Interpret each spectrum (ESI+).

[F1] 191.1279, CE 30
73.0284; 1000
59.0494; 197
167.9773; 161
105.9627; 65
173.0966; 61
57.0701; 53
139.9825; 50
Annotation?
Fragment formulas: 73.0284 C3H5O2+, 59.0494 C3H7O+. Ion C9H19O4+, likely [M+H]+ of C9H18O4; structure open. The spectrum may be mixed. It comes off at 824 s.
Structure candidates for C9H18O4 [M+H]+, most likely first: 2-(2-butoxyethoxy)ethyl formate, CCCCOCCOCCOC=O, p=13%; none of these, p=87%

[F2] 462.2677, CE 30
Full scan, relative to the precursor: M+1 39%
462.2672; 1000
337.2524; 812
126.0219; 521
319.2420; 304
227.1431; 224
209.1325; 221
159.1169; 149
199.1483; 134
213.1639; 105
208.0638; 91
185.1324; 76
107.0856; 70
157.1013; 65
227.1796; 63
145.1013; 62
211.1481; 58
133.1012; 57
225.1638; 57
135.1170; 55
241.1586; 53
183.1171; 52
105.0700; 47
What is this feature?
Assigned ions: 337.2524 C24H33O+, 319.2420 C24H31+, 126.0219 C2H8NO3S+. Tentative composition C26H40NO4S+. Possibly formed in the source. It comes off at 788 s.

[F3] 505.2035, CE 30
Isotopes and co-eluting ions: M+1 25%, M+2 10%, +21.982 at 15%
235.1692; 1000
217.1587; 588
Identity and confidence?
Tentative composition C24H34NaO10+. A better scan would help confirm this. It comes off at 822 s.

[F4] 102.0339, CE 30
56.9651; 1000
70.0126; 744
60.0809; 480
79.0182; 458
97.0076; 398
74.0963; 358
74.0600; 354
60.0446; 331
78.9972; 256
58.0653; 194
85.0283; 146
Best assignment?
No confident formula. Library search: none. The spectrum may be mixed. It comes off at 791 s.

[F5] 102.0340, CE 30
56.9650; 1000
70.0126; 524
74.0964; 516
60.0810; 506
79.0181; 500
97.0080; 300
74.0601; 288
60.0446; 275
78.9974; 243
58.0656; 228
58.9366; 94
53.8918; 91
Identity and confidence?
No confident formula. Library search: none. The spectrum may be mixed. It comes off at 809 s.

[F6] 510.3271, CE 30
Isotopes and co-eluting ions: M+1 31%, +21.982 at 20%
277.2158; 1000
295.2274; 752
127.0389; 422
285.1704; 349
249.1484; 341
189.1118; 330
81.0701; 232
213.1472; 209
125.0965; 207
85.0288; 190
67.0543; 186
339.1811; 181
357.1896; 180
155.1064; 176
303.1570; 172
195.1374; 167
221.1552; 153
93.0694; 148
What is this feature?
Main product ions: 277.2158 C18H29O2+, 249.1484 C15H21O3+, 189.1118 C9H17O4+, 127.0389 C6H7O3+. Tentative composition C24H48NO10+. It comes off at 793 s.

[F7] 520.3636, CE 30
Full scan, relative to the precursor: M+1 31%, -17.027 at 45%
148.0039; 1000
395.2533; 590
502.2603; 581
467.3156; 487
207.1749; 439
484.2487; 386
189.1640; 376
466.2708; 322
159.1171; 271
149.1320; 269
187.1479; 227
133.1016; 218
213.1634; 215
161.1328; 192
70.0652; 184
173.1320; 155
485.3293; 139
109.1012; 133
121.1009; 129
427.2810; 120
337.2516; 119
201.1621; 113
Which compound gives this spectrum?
Fragment formulas: 467.3156 C30H43O4+, 207.1749 C14H23O+, 189.1640 C14H21+. Tentative composition C30H50NO6+. It comes off at 796 s.

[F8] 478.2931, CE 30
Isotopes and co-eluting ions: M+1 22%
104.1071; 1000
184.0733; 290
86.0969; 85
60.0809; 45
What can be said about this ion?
Fragments: 184.0733 C5H15NO4P+, 104.1071 C5H14NO+, 86.0969 C5H12N+, 60.0809 C3H10N+. Ion C23H45NO7P+, likely [M+H]+ of C23H44NO7P; structure open. It comes off at 798 s.

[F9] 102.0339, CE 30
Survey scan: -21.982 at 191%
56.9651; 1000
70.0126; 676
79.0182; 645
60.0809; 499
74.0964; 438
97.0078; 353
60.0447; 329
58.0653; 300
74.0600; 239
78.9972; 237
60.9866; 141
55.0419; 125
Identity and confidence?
No confident formula. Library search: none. It comes off at 818 s.

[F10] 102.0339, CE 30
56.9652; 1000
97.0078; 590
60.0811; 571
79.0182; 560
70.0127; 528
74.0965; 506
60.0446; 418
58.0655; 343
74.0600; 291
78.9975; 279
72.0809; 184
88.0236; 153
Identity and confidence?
No confident formula. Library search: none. The spectrum may be mixed. It comes off at 796 s.

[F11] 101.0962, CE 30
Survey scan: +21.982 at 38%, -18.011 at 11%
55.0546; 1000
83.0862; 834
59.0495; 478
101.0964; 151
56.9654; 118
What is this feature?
Precursor loses H2O to 83.0862, C3H6 to 59.0495, C2H6O to 55.0546. Main product ions: 83.0862 C6H11+, 55.0546 C4H7+. Ion C6H13O+, likely [M+H]+ of C6H12O; structure open. It comes off at 810 s.

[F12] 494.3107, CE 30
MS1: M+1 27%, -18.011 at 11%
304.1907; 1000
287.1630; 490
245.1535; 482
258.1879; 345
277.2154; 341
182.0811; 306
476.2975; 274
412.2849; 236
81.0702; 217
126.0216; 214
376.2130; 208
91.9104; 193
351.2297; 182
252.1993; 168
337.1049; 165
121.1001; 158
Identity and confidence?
Tentative composition C27H44NO7+. A better scan would help confirm this. It comes off at 799 s.

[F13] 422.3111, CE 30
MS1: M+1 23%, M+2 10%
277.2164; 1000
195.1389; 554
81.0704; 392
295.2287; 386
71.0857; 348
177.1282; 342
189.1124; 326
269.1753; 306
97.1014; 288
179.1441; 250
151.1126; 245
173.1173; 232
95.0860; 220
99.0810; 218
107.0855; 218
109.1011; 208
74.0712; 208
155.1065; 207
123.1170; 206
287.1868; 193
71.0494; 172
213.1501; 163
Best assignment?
Fragment formulas: 277.2164 C18H29O2+, 195.1389 C12H19O2+, 189.1124 C9H17O4+, 177.1282 C12H17O+, 81.0704 C6H9+, 71.0857 C5H11+. Likely the lipid MG 18:1;O3 (C21H40O7, [M+NH4]+). It comes off at 813 s.

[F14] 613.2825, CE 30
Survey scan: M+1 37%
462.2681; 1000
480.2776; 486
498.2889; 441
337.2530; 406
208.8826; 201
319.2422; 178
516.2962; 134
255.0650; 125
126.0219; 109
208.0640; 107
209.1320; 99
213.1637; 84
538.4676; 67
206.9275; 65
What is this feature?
Main product ions: 208.0640 C7H14NO4S+, 126.0219 C2H8NO3S+. The ion is C26H49N2O10S2+. It comes off at 799 s.

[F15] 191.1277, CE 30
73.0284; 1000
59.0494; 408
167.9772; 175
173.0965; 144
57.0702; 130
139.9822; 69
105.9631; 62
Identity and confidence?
Fragments: 73.0284 C3H5O2+, 59.0494 C3H7O+, 57.0702 C4H9+. Ion C9H19O4+, likely [M+H]+ of C9H18O4; structure open. The spectrum may be mixed. It comes off at 806 s.
Structure candidates for C9H18O4 [M+H]+, most likely first: 2-(2-butoxyethoxy)ethyl formate, CCCCOCCOCCOC=O, p=13%; none of these, p=87%

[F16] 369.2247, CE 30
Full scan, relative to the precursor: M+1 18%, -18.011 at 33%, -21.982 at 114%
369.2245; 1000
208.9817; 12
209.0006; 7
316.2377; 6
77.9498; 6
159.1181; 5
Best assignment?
The ion is C18H34NaO6+. This ion alone may not settle the call. It comes off at 807 s.

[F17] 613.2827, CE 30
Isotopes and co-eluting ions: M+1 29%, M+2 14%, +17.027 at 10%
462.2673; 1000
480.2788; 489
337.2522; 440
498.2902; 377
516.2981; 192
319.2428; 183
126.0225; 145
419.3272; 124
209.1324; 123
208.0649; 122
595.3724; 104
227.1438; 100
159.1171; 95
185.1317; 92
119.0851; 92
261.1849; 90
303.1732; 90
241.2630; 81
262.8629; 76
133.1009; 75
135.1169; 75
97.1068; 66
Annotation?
The ion is C26H49N2O10S2+. It comes off at 824 s.

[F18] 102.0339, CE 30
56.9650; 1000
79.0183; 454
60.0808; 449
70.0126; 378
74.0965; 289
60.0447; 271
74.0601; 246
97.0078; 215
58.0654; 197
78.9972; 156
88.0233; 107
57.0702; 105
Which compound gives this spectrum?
No confident formula. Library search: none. The spectrum may be mixed. It comes off at 823 s.

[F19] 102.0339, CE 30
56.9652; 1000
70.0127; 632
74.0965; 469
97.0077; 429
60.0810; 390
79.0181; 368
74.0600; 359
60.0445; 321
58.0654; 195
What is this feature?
No confident formula. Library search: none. The spectrum may be mixed. It comes off at 805 s.

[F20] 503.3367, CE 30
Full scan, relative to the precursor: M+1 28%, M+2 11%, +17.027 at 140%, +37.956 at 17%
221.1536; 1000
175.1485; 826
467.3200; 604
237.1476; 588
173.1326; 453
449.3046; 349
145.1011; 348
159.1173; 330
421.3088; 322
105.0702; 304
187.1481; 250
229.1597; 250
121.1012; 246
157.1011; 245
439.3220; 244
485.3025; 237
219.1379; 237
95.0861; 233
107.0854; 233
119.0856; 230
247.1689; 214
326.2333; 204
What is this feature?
Precursor loses 3 H2O to 449.3046, CH2O2 + H2O to 439.3220. Small ions: 173.1326 C13H17+, 159.1173 C12H15+, 157.1011 C12H13+, 145.1011 C11H13+, 121.1012 C9H13+, 107.0854 C8H11+, 105.0702 C8H9+, 95.0861 C7H11+. No confident formula. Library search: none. It comes off at 805 s.

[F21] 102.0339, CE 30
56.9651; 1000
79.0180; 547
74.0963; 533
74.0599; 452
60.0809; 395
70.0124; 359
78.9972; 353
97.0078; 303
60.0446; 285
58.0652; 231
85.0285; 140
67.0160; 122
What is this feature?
No confident formula. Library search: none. The spectrum may be mixed. It comes off at 801 s.

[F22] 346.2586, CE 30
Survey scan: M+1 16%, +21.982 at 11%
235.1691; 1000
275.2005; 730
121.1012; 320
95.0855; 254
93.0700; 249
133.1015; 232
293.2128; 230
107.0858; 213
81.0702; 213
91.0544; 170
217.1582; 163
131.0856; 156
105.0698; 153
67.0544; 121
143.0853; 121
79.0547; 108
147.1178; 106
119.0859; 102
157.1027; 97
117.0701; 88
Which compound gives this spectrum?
Assigned ions: 275.2005 C18H27O2+, 235.1691 C15H23O2+, 121.1012 C9H13+. A weak lead: FA 18:2;O3, C18H32O5, [M+NH4]+. It comes off at 811 s.

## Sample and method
MS platform: Thermo Q Exactive Orbitrap
Preparation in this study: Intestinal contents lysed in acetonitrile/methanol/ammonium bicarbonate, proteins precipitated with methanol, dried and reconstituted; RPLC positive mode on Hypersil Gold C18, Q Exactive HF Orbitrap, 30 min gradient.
Run type: pooled QC
Sample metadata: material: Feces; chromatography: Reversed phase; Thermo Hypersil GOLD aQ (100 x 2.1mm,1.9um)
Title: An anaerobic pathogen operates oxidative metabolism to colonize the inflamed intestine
